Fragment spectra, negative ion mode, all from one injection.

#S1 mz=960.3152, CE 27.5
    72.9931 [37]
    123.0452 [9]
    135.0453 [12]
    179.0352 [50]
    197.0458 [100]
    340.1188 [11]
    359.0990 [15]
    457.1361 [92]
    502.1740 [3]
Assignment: Low-mass fragments fit 123.0452 C7H7O2-, 72.9931 C2HO3-.

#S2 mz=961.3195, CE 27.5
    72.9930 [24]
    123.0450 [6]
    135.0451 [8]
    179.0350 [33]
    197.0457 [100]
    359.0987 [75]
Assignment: Low-mass fragments fit 123.0450 C7H7O2-, 72.9930 C2HO3-.

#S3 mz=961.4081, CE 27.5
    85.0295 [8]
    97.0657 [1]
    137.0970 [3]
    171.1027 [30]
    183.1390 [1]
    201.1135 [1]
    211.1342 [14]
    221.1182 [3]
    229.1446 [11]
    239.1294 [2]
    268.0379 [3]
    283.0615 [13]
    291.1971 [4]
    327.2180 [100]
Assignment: Low-mass fragments fit 171.1027 C9H15O3-, 85.0295 C4H5O2-.

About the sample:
Source given for the study: Coptis chinensis
Acquired on: Q Exactive
Data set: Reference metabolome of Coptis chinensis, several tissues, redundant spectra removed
